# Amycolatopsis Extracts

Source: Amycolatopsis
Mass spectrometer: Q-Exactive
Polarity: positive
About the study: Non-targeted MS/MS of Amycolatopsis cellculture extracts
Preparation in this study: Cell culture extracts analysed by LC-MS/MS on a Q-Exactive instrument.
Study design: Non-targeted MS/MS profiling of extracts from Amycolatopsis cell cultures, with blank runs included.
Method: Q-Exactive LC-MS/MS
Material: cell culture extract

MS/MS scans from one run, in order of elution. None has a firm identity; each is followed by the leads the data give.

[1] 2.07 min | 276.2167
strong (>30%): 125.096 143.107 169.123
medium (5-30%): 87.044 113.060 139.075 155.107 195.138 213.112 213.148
Tentative formulas, best first: C14H30NO4+ 0.54. Under C14H30NO4+: fragments: 213.148 C12H21O3+, 195.138 C12H19O2+, 143.107 C8H15O2+, 139.075 C8H11O2+, 125.096 C8H13O+, 113.060 C6H9O2+, 87.044 C4H7O2+. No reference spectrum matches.

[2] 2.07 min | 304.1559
strong (>30%): 168.102 [C9H14NO2+] 240.160 [C13H22NO3+ loss of CH4OS]
medium (5-30%): 95.086 [C7H11+] 99.081 [C6H11O+] 137.096 [C9H13O+] 141.091 [C8H13O2+] 214.089 [C10H16NO2S+ loss of C4H10O2] 222.149 [C13H20NO2+ loss of CH6O2S] 286.146 [C14H24NO3S+ loss of H2O] 304.155 [C14H26NO4S+ precursor]
Ion C14H26NO4S+, likely [M+H]+ of C14H25NO4S; structure open.

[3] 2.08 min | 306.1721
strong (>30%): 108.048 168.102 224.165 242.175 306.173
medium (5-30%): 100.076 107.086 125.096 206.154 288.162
Precursor loses H2O to 288.162. Tentative formulas, best first: C14H28NO4S+ 0.68. The first would be C14H27NO4S as [M+H]+. Under C14H28NO4S+: fragment formulas: 288.162 C14H26NO3S+, 242.175 C13H24NO3+, 224.165 C13H22NO2+, 206.154 C13H20NO+, 168.102 C9H14NO2+, 125.096 C8H13O+, 108.048 C3H10NOS+, 107.086 C8H11+, 100.076 C5H10NO+. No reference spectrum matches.

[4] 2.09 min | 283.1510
strong (>30%): 283.151 [C13H24NaO5+ precursor]
medium (5-30%): 265.141 [C13H22NaO4+ loss of H2O]
weak (<5%): 89.060 [C4H9O2+] 197.071 211.088 225.110 [C10H18NaO4+ loss of C3H6O] 238.173 239.081 242.126 265.100
Best ion formula, uncertain: C13H24NaO5+.

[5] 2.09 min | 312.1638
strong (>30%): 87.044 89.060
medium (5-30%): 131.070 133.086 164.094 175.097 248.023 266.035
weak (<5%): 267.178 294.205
Fragments with one fitting formula: 89.060 C4H9O2+, 87.044 C4H7O2+. Commonly read as 89.060 (polyethylene glycol unit), though other structures fit. Tentative formulas, best first: C12H26NO8+ 0.09. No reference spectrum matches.

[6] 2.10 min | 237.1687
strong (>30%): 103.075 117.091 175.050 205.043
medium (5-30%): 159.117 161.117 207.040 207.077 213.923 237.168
No formula scored well. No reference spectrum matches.

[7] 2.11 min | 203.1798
strong (>30%): 147.117 [C11H15+ loss of C4H8] 157.066 161.096 203.180 [C15H23+ precursor]
medium (5-30%): 95.086 [C7H11+] 105.070 [C8H9+ loss of C7H14] 107.086 [C8H11+ loss of C7H12] 109.101 [C8H13+ loss of C7H10] 119.085 [C9H11+ loss of C6H12] 133.101 [C10H13+ loss of C5H10]
Ion formula C15H23+; adduct and structure open.

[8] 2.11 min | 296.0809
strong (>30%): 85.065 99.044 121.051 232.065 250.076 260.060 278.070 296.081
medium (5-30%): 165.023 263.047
Precursor loses H2O to 278.070, 2 H2O to 260.060, CH2O2 to 250.076, CH2O2 + H2O to 232.065. No formula scored well. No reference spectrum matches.
